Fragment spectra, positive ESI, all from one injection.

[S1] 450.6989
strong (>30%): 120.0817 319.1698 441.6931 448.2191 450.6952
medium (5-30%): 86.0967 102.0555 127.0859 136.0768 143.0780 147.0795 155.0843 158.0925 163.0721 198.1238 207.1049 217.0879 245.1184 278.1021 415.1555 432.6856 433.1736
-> Small ions: 102.0555 C4H8NO2+, 86.0967 C5H12N+. Often a marker: 86.0967 (leucine or isoleucine immonium); isomers are possible. Formula: undetermined. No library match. Elutes at 2.3 min.

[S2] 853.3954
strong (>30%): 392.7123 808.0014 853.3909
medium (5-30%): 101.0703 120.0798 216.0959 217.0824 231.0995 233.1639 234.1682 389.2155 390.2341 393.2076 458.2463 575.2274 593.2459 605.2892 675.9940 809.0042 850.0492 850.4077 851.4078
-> Small ions: 120.0798 C8H10N+, 101.0703 C4H9N2O+. Often a marker: 120.0798 (phenylalanine immonium); isomers are possible. Formula: undetermined. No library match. Elutes at 2.4 min.

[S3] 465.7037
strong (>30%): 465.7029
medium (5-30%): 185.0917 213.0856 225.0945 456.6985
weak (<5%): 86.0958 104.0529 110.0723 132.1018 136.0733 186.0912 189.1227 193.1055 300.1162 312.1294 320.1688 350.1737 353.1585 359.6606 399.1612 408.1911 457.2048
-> Small ions: 132.1018 C6H14NO2+, 86.0958 C5H12N+. Often a marker: 86.0958 (leucine or isoleucine immonium); isomers are possible. Formula: undetermined. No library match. Elutes at 2.4 min.

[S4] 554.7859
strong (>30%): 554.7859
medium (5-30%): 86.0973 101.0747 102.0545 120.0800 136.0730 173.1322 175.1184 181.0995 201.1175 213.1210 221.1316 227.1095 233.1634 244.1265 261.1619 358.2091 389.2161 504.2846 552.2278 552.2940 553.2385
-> Small ions: 173.1322 C13H17+, 120.0800 C8H10N+, 102.0545 C4H8NO2+. Often a marker: 120.0800 (phenylalanine immonium); isomers are possible. Formula: undetermined. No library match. Elutes at 2.4 min.

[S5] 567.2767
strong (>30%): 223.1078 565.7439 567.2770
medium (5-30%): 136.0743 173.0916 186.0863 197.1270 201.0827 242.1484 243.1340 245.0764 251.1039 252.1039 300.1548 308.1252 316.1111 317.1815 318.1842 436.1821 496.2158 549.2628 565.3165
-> Small ions: 173.0916 C7H13N2O3+. Formula: undetermined. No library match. Elutes at 2.4 min.

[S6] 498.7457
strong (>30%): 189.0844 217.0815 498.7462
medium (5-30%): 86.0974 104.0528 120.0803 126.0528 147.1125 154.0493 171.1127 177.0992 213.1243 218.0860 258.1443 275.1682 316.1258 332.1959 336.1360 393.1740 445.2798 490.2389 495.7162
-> Small ions: 147.1125 C6H15N2O2+, 120.0803 C8H10N+. Often a marker: 120.0803 (phenylalanine immonium); isomers are possible. Formula: undetermined. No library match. Elutes at 2.7 min.

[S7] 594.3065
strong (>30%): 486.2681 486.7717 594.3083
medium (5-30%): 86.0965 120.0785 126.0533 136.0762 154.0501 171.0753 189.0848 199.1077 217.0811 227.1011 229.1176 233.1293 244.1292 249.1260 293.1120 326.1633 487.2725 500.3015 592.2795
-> Small ions: 171.0753 C7H11N2O3+, 154.0501 C7H8NO3+, 136.0762 C8H10NO+, 86.0965 C5H12N+. Formula: undetermined. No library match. Elutes at 2.7 min.

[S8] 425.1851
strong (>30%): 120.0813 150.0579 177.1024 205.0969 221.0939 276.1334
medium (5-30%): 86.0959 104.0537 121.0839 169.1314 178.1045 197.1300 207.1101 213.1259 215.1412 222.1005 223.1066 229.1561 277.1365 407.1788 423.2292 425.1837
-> Likely formula C19H28N4O5S ([M+H]+, ion C19H29N4O5S+). Class: Polypeptides. (p = 0.73). Elutes at 2.7 min.
Peaks:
  86.0959: C5H12N+
  120.0813: C8H10N+
  150.0579: C5H12NO2S+
  177.1024: C10H13N2O+
  205.0969: C11H13N2O2+
  222.1005: C11H14N2O3+•
  223.1066: C11H15N2O3+
  229.1561: C14H19N3+•
  276.1334: C14H18N3O3+
  425.1837: precursor

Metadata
Source: Mus musculus
Acquired on: maXis
Preparation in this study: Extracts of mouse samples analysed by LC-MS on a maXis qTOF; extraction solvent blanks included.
Sample: genotype: wild type; model: MUP-uPA
Project: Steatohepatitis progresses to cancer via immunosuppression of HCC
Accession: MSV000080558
